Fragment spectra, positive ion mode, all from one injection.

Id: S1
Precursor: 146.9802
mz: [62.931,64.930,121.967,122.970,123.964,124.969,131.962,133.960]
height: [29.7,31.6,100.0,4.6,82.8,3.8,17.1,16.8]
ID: Reads as inorganic or metal-containing ion. (p = 0.80). Eluted at 11.8 min.

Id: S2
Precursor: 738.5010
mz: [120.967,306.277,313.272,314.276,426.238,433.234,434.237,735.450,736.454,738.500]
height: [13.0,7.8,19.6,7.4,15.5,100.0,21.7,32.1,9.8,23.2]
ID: Tentatively LNAPE 16:0/N-18:2, CCCCCC=CCC=CCCCCCCCC(=O)NCCOP(=O)(O)OCC(O)COC(=O)CCCCCCCCCCCCCCC or a related isomer (C39H74NO8P, [M+Na]+). A better scan would help confirm this. (p = 0.66). Eluted at 12.9 min.
Chance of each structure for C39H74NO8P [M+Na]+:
0.66 LNAPE 16:0/N-18:2, CCCCCC=CCC=CCCCCCCCC(=O)NCCOP(=O)(O)OCC(O)COC(=O)CCCCCCCCCCCCCCC
0.03 CCCCCC=CCC=CCCCCCCCC(=O)NCCOP(=O)(O)OCC(COCCCCCCCCCCCCCC)OC(C)=O
0.31 other
Assigned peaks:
738.500 = precursor
426.238 = C20H38NNaO5P+
306.277 = C18H37NNaO+

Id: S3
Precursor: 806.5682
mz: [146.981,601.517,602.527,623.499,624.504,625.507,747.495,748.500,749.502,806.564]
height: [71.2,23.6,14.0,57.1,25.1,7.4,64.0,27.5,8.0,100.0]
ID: Tentative composition C44H82NNaO8P+. (p = 0.74). Eluted at 13.1 min.
Assigned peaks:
806.564 = precursor
747.495 = C41H73NaO8P+ loss of C3H9N
146.981 = C2H5NaO4P+

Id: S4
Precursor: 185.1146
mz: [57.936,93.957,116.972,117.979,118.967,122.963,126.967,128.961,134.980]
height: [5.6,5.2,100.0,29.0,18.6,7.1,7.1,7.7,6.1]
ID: Reads as inorganic or metal-containing ion. (p = 0.80). Eluted at 11.9 min.

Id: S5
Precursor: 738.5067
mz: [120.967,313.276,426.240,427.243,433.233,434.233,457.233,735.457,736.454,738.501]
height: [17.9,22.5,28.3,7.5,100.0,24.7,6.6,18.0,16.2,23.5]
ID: Likely formula C39H74NO8P ([M+Na]+, ion C39H74NNaO8P+). (p = 0.79). Eluted at 12.9 min.
Chance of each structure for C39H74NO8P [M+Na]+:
0.30 LNAPE 16:0/N-18:2, CCCCCC=CCC=CCCCCCCCC(=O)NCCOP(=O)(O)OCC(O)COC(=O)CCCCCCCCCCCCCCC
0.04 CCCCCC=CCC=CCCCCCCCC(=O)NCCOP(=O)(O)OCC(COCCCCCCCCCCCCCC)OC(C)=O
0.66 other
Assigned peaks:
738.501 = precursor
457.233 = C21H39NaO7P+
313.276 = C22H35N+•

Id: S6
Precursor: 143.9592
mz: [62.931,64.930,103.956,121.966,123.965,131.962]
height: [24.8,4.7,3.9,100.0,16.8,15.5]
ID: Reads as inorganic or metal-containing ion. (p = 0.80). Eluted at 12.2 min.

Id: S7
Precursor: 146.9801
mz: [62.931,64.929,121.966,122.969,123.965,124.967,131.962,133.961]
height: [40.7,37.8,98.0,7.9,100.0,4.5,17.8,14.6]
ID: Reads as inorganic or metal-containing ion. (p = 0.80). Eluted at 12.9 min.

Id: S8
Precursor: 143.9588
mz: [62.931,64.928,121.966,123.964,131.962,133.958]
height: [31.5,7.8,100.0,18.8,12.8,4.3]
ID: Reads as inorganic or metal-containing ion. (p = 0.80). Eluted at 12.2 min.

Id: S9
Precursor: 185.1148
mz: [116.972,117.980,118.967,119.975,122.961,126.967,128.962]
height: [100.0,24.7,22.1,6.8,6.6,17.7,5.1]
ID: Reads as inorganic or metal-containing ion. (p = 0.80). Eluted at 11.9 min.

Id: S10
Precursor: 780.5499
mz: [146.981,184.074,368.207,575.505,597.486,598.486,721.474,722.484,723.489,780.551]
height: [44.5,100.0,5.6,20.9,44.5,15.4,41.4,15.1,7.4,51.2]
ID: Tentative composition C42H80NNaO8P+. (p = 0.62). Eluted at 12.8 min.
Assigned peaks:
780.551 = precursor
722.484 = C39H72NaO8P+•
575.505 = C37H67O4+

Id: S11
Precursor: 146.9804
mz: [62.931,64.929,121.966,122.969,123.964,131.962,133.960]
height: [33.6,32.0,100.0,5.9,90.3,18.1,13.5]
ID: Reads as inorganic or metal-containing ion. (p = 0.80). Eluted at 12.4 min.

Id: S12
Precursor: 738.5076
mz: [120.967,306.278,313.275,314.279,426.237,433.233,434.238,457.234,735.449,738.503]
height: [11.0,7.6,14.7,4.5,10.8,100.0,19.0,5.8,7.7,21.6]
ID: Likely formula C39H74NO8P ([M+Na]+, ion C39H74NNaO8P+). (p = 0.81). Eluted at 13.1 min.
Chance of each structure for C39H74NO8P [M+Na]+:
0.30 LNAPE 16:0/N-18:2, CCCCCC=CCC=CCCCCCCCC(=O)NCCOP(=O)(O)OCC(O)COC(=O)CCCCCCCCCCCCCCC
0.04 CCCCCC=CCC=CCCCCCCCC(=O)NCCOP(=O)(O)OCC(COCCCCCCCCCCCCCC)OC(C)=O
0.66 other
Assigned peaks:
738.503 = precursor
433.233 = C19H39NaO7P+
426.237 = C20H38NNaO5P+
313.275 = C19H37O3+

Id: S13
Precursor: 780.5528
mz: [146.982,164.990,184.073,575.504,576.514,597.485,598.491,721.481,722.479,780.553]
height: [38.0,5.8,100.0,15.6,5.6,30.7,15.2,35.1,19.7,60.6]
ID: Tentative composition C42H80NNaO8P+. (p = 0.62). Eluted at 12.3 min.
Assigned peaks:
780.553 = precursor
721.481 = C39H71NaO8P+ loss of C3H9N
146.982 = C2H5NaO4P+

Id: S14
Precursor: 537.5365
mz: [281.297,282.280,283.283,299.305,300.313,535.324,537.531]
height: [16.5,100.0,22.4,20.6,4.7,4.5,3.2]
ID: Tentatively N-[2-(hexadecanoylamino)ethyl]hexadecanamide, CCCCCCCCCCCCCCCC(=O)NCCNC(=O)CCCCCCCCCCCCCCC or a related isomer (C34H68N2O2, [M+H]+). (p = 0.68). Eluted at 12.0 min.
Chance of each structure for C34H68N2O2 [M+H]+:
0.68 N-[2-(hexadecanoylamino)ethyl]hexadecanamide, CCCCCCCCCCCCCCCC(=O)NCCNC(=O)CCCCCCCCCCCCCCC
0.32 other
Assigned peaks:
537.531 = precursor
299.305 = C18H39N2O+
282.280 = C18H36NO+

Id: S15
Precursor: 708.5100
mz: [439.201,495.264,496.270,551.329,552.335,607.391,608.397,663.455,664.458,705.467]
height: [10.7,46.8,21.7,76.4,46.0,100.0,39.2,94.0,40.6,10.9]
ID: Candidate ion formulas, none certain: C46H66N3O3+ (76% of fragment height). Losses from the precursor: C2H7N to 663.455. Eluted at 11.9 min.

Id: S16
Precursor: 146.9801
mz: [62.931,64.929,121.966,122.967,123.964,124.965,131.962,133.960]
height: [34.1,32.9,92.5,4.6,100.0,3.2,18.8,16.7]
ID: Reads as inorganic or metal-containing ion. (p = 0.80). Eluted at 13.1 min.

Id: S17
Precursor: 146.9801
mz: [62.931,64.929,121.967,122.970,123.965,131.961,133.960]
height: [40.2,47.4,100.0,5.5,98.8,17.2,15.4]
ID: Reads as inorganic or metal-containing ion. (p = 0.80). Eluted at 12.9 min.

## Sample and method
Source given for the study: food metagenome
MS platform: maXis
Material: beverage
Method: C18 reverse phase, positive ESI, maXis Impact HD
Extract: ethanol-water
Title: GFOP - Food - Plate1-26;28
